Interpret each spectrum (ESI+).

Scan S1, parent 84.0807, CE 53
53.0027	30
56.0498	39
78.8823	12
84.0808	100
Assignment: Likely formula C5H9N ([M+H]+, ion C5H10N+). The spectrum may be mixed. Retention 7.1 min.

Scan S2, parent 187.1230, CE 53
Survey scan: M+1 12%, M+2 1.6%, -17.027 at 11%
91.0544	4
115.0544	9	C9H7+ (C3H8N2 lost)
117.0573	7
128.0624	10	C10H8+•
130.0652	13	C9H8N+ (C3H7N lost)
142.0655	4	C10H8N+ (C2H7N lost)
143.0734	55	C10H9N+•
143.0856	8	C11H11+ (CH4N2 lost)
144.0811	12	C10H10N+ (C2H5N lost)
154.0651	13
155.0728	10	C11H9N+•
158.0967	78	C11H12N+ (CH3N lost)
167.0729	4
168.0806	9
170.0966	100	C12H12N+ (NH3 lost)
187.1231	13	precursor
Assignment: Tentatively Tetrahydroharman, CC1NCCc2c1[nH]c1ccccc21 (C12H14N2, [M+H]+). Retention 7.1 min.
Chance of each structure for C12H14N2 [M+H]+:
- 61% Tetrahydroharman, CC1NCCc2c1[nH]c1ccccc21
- 6% 1-methyl-2,3,4,5-tetrahydro-1H-pyrido[4,3-b]indole, CC1NCCc2[nH]c3ccccc3c21
- 33% something else

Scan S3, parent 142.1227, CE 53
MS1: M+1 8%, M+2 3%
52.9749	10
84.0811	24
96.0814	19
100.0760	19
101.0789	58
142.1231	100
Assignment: Ion formula C8H16NO+; adduct and structure open. Retention 7.1 min.

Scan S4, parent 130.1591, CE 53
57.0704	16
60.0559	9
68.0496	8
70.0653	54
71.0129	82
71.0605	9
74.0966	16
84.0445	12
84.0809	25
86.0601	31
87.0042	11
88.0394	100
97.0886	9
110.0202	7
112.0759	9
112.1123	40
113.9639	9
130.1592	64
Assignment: Ion formula C8H20N+; adduct and structure open. Some main peaks are unassigned, so the spectrum may be mixed. The spectrum may be mixed. Retention 7.1 min.

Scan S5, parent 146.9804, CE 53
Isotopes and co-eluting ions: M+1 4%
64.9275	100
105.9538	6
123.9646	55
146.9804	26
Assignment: Likely inorganic or metal-containing ion. Retention 7.1 min.

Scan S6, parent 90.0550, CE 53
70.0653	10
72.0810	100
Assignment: Ion formula C3H8NO2+; adduct and structure open. Some main peaks are unassigned, so the spectrum may be mixed. The spectrum may be mixed. Retention 7.2 min.

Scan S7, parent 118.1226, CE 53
55.0547	13	C4H7+ (C2H9NO lost)
58.0656	10	C3H8N+ (C3H8O lost)
59.0733	3
70.0655	5	C4H8N+ (C2H8O lost)
72.0809	100	C4H10N+ (C2H6O lost)
73.0286	52
73.0652	3
74.0967	8	C4H12N+ (C2H4O lost)
92.0031	4
100.1124	25	C6H14N+ (H2O lost)
118.1227	77	precursor
Assignment: Tentatively N,N-Diethylethanolamine, CCN(CC)CCO (C6H15NO, [M+H]+). The spectrum may be mixed. Retention 7.2 min.
Chance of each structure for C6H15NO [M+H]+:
- 62% N,N-Diethylethanolamine, CCN(CC)CCO
- 38% something else

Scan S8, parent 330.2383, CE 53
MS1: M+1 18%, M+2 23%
55.0547	28	C4H7+
57.0577	6
69.0700	6	C5H9+
72.0809	100	C4H10N+
85.0285	11	C4H5O2+
86.0965	90	C5H12N+
185.1650	27	C10H21N2O+
213.1599	70	C11H21N2O2+
231.1703	4	C11H23N2O3+ (C5H9NO lost)
330.2367	15	precursor
Assignment: [M+H]+ of C16H31N3O4; a weak lead is Val-Val-Ile, CCC(C)C(NC(=O)C(NC(=O)C(N)C(C)C)C(C)C)C(=O)O or something close to it. Retention 7.2 min.
Chance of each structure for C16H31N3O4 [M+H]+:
- 21% Val-Val-Ile, CCC(C)C(NC(=O)C(NC(=O)C(N)C(C)C)C(C)C)C(=O)O
- 13% Val-Ile-Val, CCC(C)C(NC(=O)C(N)C(C)C)C(=O)NC(C(=O)O)C(C)C
- 66% something else

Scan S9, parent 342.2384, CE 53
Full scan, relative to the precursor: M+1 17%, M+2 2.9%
54.9416	4
69.0703	5	C5H9+
70.0653	73	C4H8N+
71.0686	23
72.0811	5	C4H10N+
86.0966	100	C5H12N+
87.0951	6
87.0999	36
92.0024	20
116.0709	68	C5H10NO2+
117.0743	32
175.1341	4
200.1845	10
206.0490	5
227.1770	12
228.1791	33
232.9026	4
269.0492	4
Assignment: [M+H]+ of C17H31N3O4; a weak lead is Ile-Ile-Pro, CCC(C)C(N)C(=O)NC(C(=O)N1CCCC1C(=O)O)C(C)CC or something close to it. Retention 7.2 min.

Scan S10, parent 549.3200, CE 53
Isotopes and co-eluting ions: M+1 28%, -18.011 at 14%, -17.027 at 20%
55.0546	25	C4H7+
67.0544	29	C5H7+
79.0546	19	C6H7+
91.0542	44	C7H7+
92.0040	39
93.0700	26	C7H9+
95.0494	43	C6H7O+
105.0699	33	C8H9+
117.0698	18	C9H9+
126.0220	64	C2H8NO3S+
142.0779	18	C11H10+•
157.1012	19	C12H13+
273.0754	20
353.0339	18
496.2749	26
514.2836	88	C26H44NO7S+ (H2O + NH3 lost)
532.2950	100	C26H46NO8S+ (NH3 lost)
549.3176	18	precursor
Assignment: Ion formula probably C26H49N2O8S+. The call may need more than this one scan. Retention 7.2 min.

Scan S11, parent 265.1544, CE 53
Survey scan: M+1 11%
72.0808	6	C4H10N+
91.0545	7	C7H7+
92.0020	3
93.0702	5	C7H9+
95.0493	11	C6H7O+
103.0543	42	C8H7+
120.0809	100	C8H10N+
265.1546	15	precursor
Assignment: Likely Phenylalanylvaline, CC(C)C(NC(=O)C(N)Cc1ccccc1)C(=O)O or a close isomer (C14H20N2O3, [M+H]+). Retention 7.3 min.
Chance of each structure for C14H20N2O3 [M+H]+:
- 77% Phenylalanylvaline, CC(C)C(NC(=O)C(N)Cc1ccccc1)C(=O)O
- 23% something else

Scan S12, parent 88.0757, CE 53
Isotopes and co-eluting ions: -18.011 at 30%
58.0653	17	C3H8N+ (CH2O lost)
70.0290	6
70.0654	34	C4H8N+ (H2O lost)
71.0129	100
71.0493	90	C4H7O+ (NH3 lost)
73.0097	6
88.0758	67	precursor
Assignment: Ion formula C4H10NO+; adduct and structure open. Retention 7.3 min.

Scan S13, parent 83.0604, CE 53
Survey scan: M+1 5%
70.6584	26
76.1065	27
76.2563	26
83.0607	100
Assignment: Ion formula C4H7N2+; adduct and structure open. This scan alone may not settle the call. Retention 7.3 min.

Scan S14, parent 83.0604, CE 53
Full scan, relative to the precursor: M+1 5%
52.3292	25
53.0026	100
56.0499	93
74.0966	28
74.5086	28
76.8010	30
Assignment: Likely formula C4H6N2 ([M+H]+, ion C4H7N2+). Some main peaks are unassigned, so the spectrum may be mixed. Retention 7.3 min.

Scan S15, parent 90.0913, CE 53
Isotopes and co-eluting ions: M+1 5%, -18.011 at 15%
57.0577	4
70.0653	11
72.0809	100	C4H10N+ (H2O lost)
90.0915	53	precursor
Assignment: Likely Dimethylethanolamine, CN(C)CCO (C4H11NO, [M+H]+). Retention 7.3 min.
Chance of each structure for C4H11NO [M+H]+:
- 77% Dimethylethanolamine, CN(C)CCO
- 23% something else

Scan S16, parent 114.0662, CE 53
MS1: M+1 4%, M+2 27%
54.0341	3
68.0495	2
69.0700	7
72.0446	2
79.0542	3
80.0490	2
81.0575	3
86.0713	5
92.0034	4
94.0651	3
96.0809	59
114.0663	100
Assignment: Ion formula C4H8N3O+; adduct and structure open. Retention 7.3 min.

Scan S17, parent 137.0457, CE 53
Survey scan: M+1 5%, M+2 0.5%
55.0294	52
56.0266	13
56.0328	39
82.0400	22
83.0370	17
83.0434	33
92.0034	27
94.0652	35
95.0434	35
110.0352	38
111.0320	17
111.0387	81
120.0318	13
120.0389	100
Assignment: Likely formula C5H4N4O ([M+H]+, ion C5H5N4O+). Some main peaks are unassigned, so the spectrum may be mixed. Retention 7.3 min.

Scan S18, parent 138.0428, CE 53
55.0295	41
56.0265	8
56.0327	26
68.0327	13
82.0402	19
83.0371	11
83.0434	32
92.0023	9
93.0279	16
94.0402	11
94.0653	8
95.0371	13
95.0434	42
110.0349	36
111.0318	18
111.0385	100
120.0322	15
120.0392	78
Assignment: By mass alone: 110.0349 C4H4N3O+, 94.0402 C4H4N3+, 82.0402 C3H4N3+, 55.0295 C2H3N2+. The spectrum may be mixed. Retention 7.4 min.

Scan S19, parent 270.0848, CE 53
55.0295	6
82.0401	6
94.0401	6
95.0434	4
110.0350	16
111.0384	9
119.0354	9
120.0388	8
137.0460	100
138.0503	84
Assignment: Ion formula probably C12H13N3NaO3+. Another ion of the same compound would help confirm this. The spectrum may be mixed. Retention 7.4 min.

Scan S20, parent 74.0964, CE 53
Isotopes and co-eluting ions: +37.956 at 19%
56.0499	4
57.0702	7	C4H9+ (NH3 lost)
71.1533	2
74.0965	100	precursor
Assignment: Ion formula C4H12N+; adduct and structure open. Retention 7.4 min.

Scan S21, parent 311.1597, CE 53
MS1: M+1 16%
56.0499	5	C3H6N+
60.0448	4	C2H6NO+
67.0544	18	C5H7+
68.0497	3	C4H6N+
69.0700	4	C5H9+
74.0238	3	C2H4NO2+
84.0809	63	C5H10N+
85.0648	4	C5H9O+
86.0965	7	C5H12N+
96.0446	12	C5H6NO+
97.0521	3
125.0472	30	C6H7NO2+•
130.0865	8	C6H12NO2+
137.0460	16
138.0505	9
140.0708	31	C7H10NO2+
154.0862	3	C8H12NO2+
311.1602	100	precursor
Assignment: Likely formula C15H22N2O5 ([M+H]+, ion C15H23N2O5+). This scan alone may not settle the call. Retention 7.4 min.

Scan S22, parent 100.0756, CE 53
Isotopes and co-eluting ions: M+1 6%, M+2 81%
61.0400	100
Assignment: Ion formula probably C5H10NO+. This scan alone may not settle the call. Some main peaks are unassigned, so the spectrum may be mixed. Retention 7.4 min.

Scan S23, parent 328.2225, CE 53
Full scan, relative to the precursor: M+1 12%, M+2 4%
70.0653	100	C4H8N+
72.0809	13	C4H10N+
86.0965	8	C5H12N+
183.1497	5	C10H19N2O+
197.1287	4
211.1446	9	C11H19N2O2+
328.2233	19	precursor
Assignment: [M+H]+ of C16H29N3O4; a weak lead is CCC(C)C(NC(=O)C1CCCN1C(=O)C(N)C(C)C)C(=O)O or something close to it. Retention 7.4 min.
Chance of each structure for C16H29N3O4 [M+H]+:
- 28% Ile-Pro-Val, CCC(C)C(N)C(=O)N1CCCC1C(=O)NC(C(=O)O)C(C)C
- 10% Leu-Pro-Val, CC(C)CC(N)C(=O)N1CCCC1C(=O)NC(C(=O)O)C(C)C
- 3% CCC(C)C(NC(=O)C1CCCN1C(=O)C(N)C(C)C)C(=O)O
- 59% something else

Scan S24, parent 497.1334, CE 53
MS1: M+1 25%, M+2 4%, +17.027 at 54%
56.0500	9	C3H6N+
58.9954	31	C2H3S+
65.0389	14	C5H5+
76.0217	42	C2H6NS+
84.0445	100	C4H6NO+
92.0495	19	C6H6N+
95.0493	16	C6H7O+
105.0449	6	C6H5N2+
120.0445	12	C7H6NO+
130.0500	77	C5H8NO3+
142.0323	6	C6H8NOS+
148.0397	28	C8H6NO2+
189.0331	12
275.0690	9	C10H15N2O5S+
350.1016	48	C12H20N3O7S+
422.1035	15
453.1447	8	C19H25N4O7S+ (CO2 lost)
497.1345	7	precursor
Assignment: Likely formula C20H24N4O9S ([M+H]+, ion C20H25N4O9S+). Retention 7.4 min.

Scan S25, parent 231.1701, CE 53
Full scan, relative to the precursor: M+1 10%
72.0809	10	C4H10N+
86.0965	100	C5H12N+
118.0864	3
185.1655	3
231.1703	14	precursor
Assignment: [M+H]+ of C11H22N2O3; a weak lead is H-Ile-Val-OH, CCC(C)C(N)C(=O)NC(C(=O)O)C(C)C or something close to it. Likely class: Carboxylic acids and derivatives. Retention 7.5 min.
Chance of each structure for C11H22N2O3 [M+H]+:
- 52% H-Ile-Val-OH, CCC(C)C(N)C(=O)NC(C(=O)O)C(C)C
- 6% Leucylvaline, CC(C)CC(N)C(=O)NC(C(=O)O)C(C)C
- 42% something else

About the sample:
Organism or sample type: Mus musculus
Acquired on: Thermo Q Exactive Orbitrap
Preparation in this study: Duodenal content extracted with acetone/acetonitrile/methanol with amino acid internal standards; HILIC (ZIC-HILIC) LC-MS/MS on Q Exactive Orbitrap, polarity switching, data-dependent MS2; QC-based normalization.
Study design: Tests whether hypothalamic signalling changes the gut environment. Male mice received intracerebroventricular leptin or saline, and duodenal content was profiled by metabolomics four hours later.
Treatment: vehicle (saline)
Time: 4 h after injection
Material: duodenum intestinal content
Run details: sample source: Intestinal content
Study: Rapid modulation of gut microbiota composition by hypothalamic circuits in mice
